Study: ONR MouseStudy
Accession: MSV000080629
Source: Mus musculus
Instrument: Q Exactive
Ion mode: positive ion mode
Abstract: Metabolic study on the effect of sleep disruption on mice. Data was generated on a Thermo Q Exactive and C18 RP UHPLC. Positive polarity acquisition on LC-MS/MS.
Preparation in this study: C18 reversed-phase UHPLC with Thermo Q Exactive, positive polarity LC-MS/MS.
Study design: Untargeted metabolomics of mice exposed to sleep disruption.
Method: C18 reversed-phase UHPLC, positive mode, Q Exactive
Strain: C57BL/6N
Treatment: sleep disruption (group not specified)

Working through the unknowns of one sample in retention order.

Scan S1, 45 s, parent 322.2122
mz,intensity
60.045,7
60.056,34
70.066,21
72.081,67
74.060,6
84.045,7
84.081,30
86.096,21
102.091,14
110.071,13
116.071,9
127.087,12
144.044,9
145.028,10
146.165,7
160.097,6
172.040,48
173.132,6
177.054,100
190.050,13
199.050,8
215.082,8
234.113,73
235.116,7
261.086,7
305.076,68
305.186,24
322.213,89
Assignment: Ion C17H28N3O3+, likely [M+H]+ of C17H27N3O3; structure open.
Peak formulas, by exact mass: m/z 322.213 precursor | m/z 305.186 C17H25N2O3+ loss of NH3 | m/z 234.113 C13H16NO3+ loss of C4H12N2 | m/z 177.054 C10H9O3+ loss of C7H19N3 | m/z 173.132 C13H17+ loss of C4H11N3O3 | m/z 172.040 C10H6NO2+ loss of C7H22N2O | m/z 160.097 C7H14NO3+ loss of C10H14N2 | m/z 146.165 C7H20N3+ loss of C10H8O3 | m/z 145.028 C9H5O2+ loss of C8H23N3O | m/z 144.044 C9H6NO+ loss of C8H22N2O2 | m/z 127.087 C6H11N2O+ loss of C11H17NO2 | m/z 116.071 C5H10NO2+ | m/z 110.071 C5H8N3+ | m/z 102.091 C5H12NO+ | m/z 86.096 C5H12N+ | m/z 84.081 C5H10N+ | m/z 84.045 C4H6NO+ | m/z 74.060 C3H8NO+ | m/z 72.081 C4H10N+ | m/z 70.066 C4H8N+ | m/z 60.045 C2H6NO+
Chance of each structure for C17H27N3O3 [M+H]+: COc1cc(C=CC(=O)NCCCCNCCCN)ccc1O: 22% | COc1cc(C=CC(=O)NCCCNCCCCN)ccc1O (in silico): 11% | something else: 67%

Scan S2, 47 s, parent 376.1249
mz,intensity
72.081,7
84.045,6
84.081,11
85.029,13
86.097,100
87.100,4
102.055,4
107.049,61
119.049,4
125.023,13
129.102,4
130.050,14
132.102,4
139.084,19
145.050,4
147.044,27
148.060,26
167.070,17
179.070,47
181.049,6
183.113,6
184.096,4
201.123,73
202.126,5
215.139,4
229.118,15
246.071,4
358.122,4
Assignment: Low-mass fragments fit 130.050 C5H8NO3+, 86.097 C5H12N+, 85.029 C4H5O2+, 84.081 C5H10N+, 84.045 C4H6NO+, 72.081 C4H10N+. Commonly read as 86.097 (leucine or isoleucine immonium), though other structures fit.

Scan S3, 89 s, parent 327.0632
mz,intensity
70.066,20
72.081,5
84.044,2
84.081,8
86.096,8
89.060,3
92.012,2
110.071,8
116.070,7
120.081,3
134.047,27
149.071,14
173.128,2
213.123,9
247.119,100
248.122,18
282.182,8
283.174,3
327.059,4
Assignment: Low-mass fragments fit 116.070 C5H10NO2+, 86.096 C5H12N+, 84.081 C5H10N+, 70.066 C4H8N+. Commonly read as 70.066 (proline immonium), though other structures fit.

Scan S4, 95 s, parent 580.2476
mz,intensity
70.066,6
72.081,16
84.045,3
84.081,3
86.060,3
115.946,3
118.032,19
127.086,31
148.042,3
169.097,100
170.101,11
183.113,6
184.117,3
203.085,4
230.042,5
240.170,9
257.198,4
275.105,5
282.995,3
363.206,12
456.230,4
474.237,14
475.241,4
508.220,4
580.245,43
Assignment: Low-mass fragments fit 72.081 C4H10N+, 70.066 C4H8N+.

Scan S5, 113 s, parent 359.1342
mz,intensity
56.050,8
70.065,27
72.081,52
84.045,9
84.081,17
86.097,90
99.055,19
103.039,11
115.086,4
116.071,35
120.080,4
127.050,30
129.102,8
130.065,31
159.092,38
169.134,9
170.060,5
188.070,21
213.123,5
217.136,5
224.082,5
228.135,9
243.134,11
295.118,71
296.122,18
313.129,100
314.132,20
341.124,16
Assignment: Ion C17H19N4O5+, likely [M+H]+ of C17H18N4O5; structure open. Class: Carboxylic acids and derivatives.
Peak formulas, by exact mass: m/z 341.124 C17H17N4O4+ loss of H2O | m/z 313.129 C16H17N4O3+ loss of CH2O2 | m/z 295.118 C16H15N4O2+ loss of CH2O2 + H2O | m/z 224.082 C13H10N3O+ loss of C4H9NO4 | m/z 188.070 C11H10NO2+ loss of C6H9N3O3 | m/z 170.060 C11H8NO+ loss of C6H11N3O4 | m/z 159.092 C10H11N2+ | m/z 130.065 C9H8N+ | m/z 129.102 C6H13N2O+ | m/z 127.050 C5H7N2O2+ | m/z 120.080 C8H10N+ | m/z 116.071 C5H10NO2+ | m/z 115.086 C5H11N2O+ | m/z 103.039 C4H7O3+ | m/z 99.055 C4H7N2O+ | m/z 86.097 C5H12N+ | m/z 84.081 C5H10N+ | m/z 84.045 C4H6NO+ | m/z 72.081 C4H10N+ | m/z 70.065 C4H8N+ | m/z 56.050 C3H6N+
Chance of each structure for C17H18N4O5 [M+H]+: CN1CC(=O)N(CC(=O)NC(Cc2c[nH]c3ccccc23)C(=O)O)C1=O (in silico): 9% | CC1NC(=O)N(CC(=O)NC(Cc2c[nH]c3ccccc23)C(=O)O)C1=O (in silico): 3% | something else: 88%

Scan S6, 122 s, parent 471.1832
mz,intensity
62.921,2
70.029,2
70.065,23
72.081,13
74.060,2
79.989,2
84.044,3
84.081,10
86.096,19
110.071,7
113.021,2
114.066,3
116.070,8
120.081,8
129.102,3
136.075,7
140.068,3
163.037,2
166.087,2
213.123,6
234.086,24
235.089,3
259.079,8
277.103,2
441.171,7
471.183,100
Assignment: Mass differences fit CH2O to 441.171. Low-mass fragments fit 120.081 C8H10N+, 116.070 C5H10NO2+, 86.096 C5H12N+, 84.081 C5H10N+, 84.044 C4H6NO+, 74.060 C3H8NO+, 72.081 C4H10N+, 70.065 C4H8N+, 70.029 C3H4NO+. Commonly read as 120.081 (phenylalanine immonium), 86.096 (leucine or isoleucine immonium), 84.081 (lysine or pipecolate immonium), though other structures fit.

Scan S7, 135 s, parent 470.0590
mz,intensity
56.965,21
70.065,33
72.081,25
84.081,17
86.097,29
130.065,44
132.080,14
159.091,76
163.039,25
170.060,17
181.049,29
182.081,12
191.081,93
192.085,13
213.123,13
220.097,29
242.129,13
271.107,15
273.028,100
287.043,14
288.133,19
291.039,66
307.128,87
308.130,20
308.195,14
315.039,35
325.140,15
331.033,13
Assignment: Low-mass fragments fit 159.091 C10H11N2+, 132.080 C9H10N+, 130.065 C9H8N+, 86.097 C5H12N+, 84.081 C5H10N+, 72.081 C4H10N+, 70.065 C4H8N+. Commonly read as 159.091 (tryptophan immonium), 130.065 (indole methylene), 86.097 (leucine or isoleucine immonium), though other structures fit.

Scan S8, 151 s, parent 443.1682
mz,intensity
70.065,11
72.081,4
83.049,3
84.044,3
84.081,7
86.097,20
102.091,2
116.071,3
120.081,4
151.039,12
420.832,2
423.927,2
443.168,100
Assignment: Candidate ion formulas, none certain: C19H27N2O10+ 0.10. Low-mass fragments fit 120.081 C8H10N+, 116.071 C5H10NO2+, 86.097 C5H12N+, 84.081 C5H10N+, 84.044 C4H6NO+, 72.081 C4H10N+, 70.065 C4H8N+. Commonly read as 120.081 (phenylalanine immonium), 86.097 (leucine or isoleucine immonium), 84.081 (lysine or pipecolate immonium), though other structures fit.

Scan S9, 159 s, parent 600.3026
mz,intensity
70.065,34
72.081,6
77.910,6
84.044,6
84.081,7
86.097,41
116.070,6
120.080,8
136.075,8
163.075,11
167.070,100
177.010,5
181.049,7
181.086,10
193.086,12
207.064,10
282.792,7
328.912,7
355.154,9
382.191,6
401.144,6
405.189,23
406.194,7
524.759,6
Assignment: The ion is C29H46NO12+. A better scan would help confirm this.
Peak formulas, by exact mass: m/z 405.189 C22H29O7+ loss of C7H17NO5 | m/z 401.144 C18H25O10+ loss of C11H21NO2 | m/z 207.064 C11H11O4+ | m/z 193.086 C11H13O3+ | m/z 181.086 C10H13O3+ | m/z 181.049 C9H9O4+ | m/z 167.070 C9H11O3+ | m/z 163.075 C10H11O2+

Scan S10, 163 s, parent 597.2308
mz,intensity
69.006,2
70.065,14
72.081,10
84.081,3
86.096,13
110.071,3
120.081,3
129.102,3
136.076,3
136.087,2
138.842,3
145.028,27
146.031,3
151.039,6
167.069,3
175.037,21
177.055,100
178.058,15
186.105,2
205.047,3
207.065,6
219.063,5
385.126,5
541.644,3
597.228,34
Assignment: Low-mass fragments fit 86.096 C5H12N+, 72.081 C4H10N+, 70.065 C4H8N+.

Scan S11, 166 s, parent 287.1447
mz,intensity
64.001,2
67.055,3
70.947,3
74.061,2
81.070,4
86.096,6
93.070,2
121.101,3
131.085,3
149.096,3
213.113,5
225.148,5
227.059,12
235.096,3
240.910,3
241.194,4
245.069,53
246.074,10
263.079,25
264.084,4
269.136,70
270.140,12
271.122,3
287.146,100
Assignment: Ion formula probably C12H24NaO6+.

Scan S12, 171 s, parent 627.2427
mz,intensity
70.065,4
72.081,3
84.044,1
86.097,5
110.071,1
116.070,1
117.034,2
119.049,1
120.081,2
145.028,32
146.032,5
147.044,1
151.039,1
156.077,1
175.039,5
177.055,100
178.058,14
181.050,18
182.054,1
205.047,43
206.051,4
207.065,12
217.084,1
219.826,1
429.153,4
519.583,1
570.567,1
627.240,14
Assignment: Ion C31H40NaO12+, likely [M+Na]+ of C31H40O12; structure open. A better scan would help confirm this.
Peak formulas, by exact mass: m/z 627.240 precursor | m/z 207.065 C11H11O4+ | m/z 205.047 C9H10NaO4+ | m/z 181.050 C9H9O4+ | m/z 177.055 C10H9O3+ | m/z 175.039 C10H7O3+ | m/z 145.028 C9H5O2+
Chance of each structure for C31H40O12 [M+Na]+: COc1cc(C(O)C(CO)Oc2c(OC)cc(C(O)C(CO)Oc3ccc(CCCO)cc3OC)cc2OC)ccc1O (in silico): 13% | COc1cc(C(O)C(CO)Oc2ccc(C(O)C(CO)Oc3c(OC)cc(CCCO)cc3OC)cc2OC)ccc1O: 12% | something else: 75%

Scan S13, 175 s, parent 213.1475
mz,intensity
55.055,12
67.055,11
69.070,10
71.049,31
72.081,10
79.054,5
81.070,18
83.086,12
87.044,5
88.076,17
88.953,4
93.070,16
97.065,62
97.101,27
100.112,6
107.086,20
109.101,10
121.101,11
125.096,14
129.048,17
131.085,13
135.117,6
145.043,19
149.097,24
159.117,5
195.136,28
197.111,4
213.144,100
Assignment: Mass differences fit H2O to 195.136. Low-mass fragments fit 135.117 C10H15+, 121.101 C9H13+, 109.101 C8H13+, 107.086 C8H11+, 97.101 C7H13+, 93.070 C7H9+, 87.044 C4H7O2+, 83.086 C6H11+, 81.070 C6H9+, 79.054 C6H7+, 69.070 C5H9+, 67.055 C5H7+, 55.055 C4H7+.

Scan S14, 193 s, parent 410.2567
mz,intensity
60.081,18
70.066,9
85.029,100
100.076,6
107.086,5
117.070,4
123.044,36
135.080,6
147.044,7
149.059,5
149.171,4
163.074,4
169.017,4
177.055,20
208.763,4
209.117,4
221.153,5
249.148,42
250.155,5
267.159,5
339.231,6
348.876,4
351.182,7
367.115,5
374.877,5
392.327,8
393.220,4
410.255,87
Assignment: Ion C22H36NO6+, likely [M+H]+ of C22H35NO6; structure open.
Peak formulas, by exact mass: m/z 410.255 precursor | m/z 351.182 C19H27O6+ loss of C3H9N | m/z 267.159 C15H23O4+ loss of C7H13NO2 | m/z 249.148 C15H21O3+ loss of C7H15NO3 | m/z 221.153 C14H21O2+ loss of C8H15NO4 | m/z 209.117 C12H17O3+ | m/z 177.055 C10H9O3+ | m/z 149.059 C9H9O2+ | m/z 147.044 C9H7O2+ | m/z 135.080 C9H11O+ | m/z 123.044 C7H7O2+ | m/z 117.070 C9H9+ | m/z 107.086 C8H11+ | m/z 100.076 C5H10NO+ | m/z 85.029 C4H5O2+ | m/z 70.066 C4H8N+ | m/z 60.081 C3H10N+
Chance of each structure for C22H35NO6 [M+H]+: C[N+](C)(C)CC(CC(=O)[O-])OC(=O)CCCCCCCCc1ccc(O)c(O)c1 (in silico): 15% | C[N+](C)(C)CC(CC(=O)[O-])OC(=O)CCCCCCCCc1cc(O)cc(O)c1 (in silico): 7% | something else: 78%

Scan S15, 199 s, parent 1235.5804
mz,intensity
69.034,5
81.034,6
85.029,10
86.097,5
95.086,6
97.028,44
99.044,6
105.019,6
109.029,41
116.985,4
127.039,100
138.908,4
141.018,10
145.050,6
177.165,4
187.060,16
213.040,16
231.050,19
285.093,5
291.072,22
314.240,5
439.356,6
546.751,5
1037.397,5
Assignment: Ion C58H95N2O22S2+, likely [2M+H]+ of C29H47NO11S; structure open. Class: Steroids and steroid derivatives. Another ion of the same compound would help confirm this.
Peak formulas, by exact mass: m/z 177.165 C13H21+ | m/z 145.050 C6H9O4+ | m/z 141.018 C6H5O4+ | m/z 127.039 C6H7O3+ | m/z 109.029 C6H5O2+ | m/z 105.019 C3H5O4+ | m/z 99.044 C5H7O2+ | m/z 97.028 C5H5O2+ | m/z 95.086 C7H11+ | m/z 86.097 C5H12N+ | m/z 85.029 C4H5O2+ | m/z 81.034 C5H5O+ | m/z 69.034 C4H5O+

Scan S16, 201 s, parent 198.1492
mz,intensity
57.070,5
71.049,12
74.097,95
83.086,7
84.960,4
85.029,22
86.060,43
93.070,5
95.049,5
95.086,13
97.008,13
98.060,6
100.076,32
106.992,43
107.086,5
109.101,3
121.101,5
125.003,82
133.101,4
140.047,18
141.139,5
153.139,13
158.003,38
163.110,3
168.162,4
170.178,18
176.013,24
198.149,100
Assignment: Ion formula probably C11H20NO2+.

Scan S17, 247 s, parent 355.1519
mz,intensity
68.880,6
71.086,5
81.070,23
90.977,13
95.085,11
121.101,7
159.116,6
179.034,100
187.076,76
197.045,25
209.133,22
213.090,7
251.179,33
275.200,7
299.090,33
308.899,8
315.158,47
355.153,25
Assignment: [M+H]+ of C21H22O5; a weak lead is isoxanthohumol, COc1cc(O)c(CC=C(C)C)c2c1C(=O)CC(c1ccc(O)cc1)O2 or something close to it.
Peak formulas, by exact mass: m/z 355.153 precursor | m/z 299.090 C17H15O5+ loss of C4H8 | m/z 213.090 C14H13O2+ loss of C7H10O3 | m/z 209.133 C16H17+ loss of C5H6O5 | m/z 197.045 C9H9O5+ loss of C12H14 | m/z 187.076 C12H11O2+ loss of C9H12O3 | m/z 179.034 C9H7O4+ loss of C12H16O | m/z 159.116 C12H15+ loss of C9H8O5 | m/z 121.101 C9H13+ | m/z 95.085 C7H11+ | m/z 81.070 C6H9+ | m/z 71.086 C5H11+
Chance of each structure for C21H22O5 [M+H]+: isoxanthohumol, COc1cc(O)c(CC=C(C)C)c2c1C(=O)CC(c1ccc(O)cc1)O2: 33% | something else: 67%

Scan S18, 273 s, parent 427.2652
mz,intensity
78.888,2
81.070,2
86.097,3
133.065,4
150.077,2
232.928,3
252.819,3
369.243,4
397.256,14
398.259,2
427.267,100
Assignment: Mass differences fit CH2O to 397.256. Low-mass fragments fit 86.097 C5H12N+, 81.070 C6H9+. Commonly read as 86.097 (leucine or isoleucine immonium), though other structures fit.

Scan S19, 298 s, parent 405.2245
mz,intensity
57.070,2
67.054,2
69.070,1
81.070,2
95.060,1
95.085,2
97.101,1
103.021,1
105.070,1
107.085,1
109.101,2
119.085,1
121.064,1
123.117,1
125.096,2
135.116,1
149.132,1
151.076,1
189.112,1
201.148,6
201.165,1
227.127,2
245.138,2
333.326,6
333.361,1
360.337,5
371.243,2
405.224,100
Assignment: Low-mass fragments fit 149.132 C11H17+, 135.116 C10H15+, 123.117 C9H15+, 119.085 C9H11+, 109.101 C8H13+, 107.085 C8H11+, 105.070 C8H9+, 97.101 C7H13+, 95.085 C7H11+, 95.060 C5H7N2+, 81.070 C6H9+, 69.070 C5H9+, 67.054 C5H7+, 57.070 C4H9+.

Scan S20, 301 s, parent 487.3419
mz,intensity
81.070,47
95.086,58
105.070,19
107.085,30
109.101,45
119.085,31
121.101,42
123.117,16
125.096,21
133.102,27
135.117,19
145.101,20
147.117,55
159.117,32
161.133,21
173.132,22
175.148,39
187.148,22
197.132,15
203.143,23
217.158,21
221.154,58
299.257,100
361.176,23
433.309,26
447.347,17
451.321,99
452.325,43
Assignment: Mass differences fit 2 H2O to 451.321, 3 H2O to 433.309. Low-mass fragments fit 173.132 C13H17+, 161.133 C12H17+, 159.117 C12H15+, 147.117 C11H15+, 145.101 C11H13+, 135.117 C10H15+, 133.102 C10H13+, 123.117 C9H15+, 121.101 C9H13+, 119.085 C9H11+, 109.101 C8H13+, 107.085 C8H11+, 105.070 C8H9+, 95.086 C7H11+, 81.070 C6H9+.
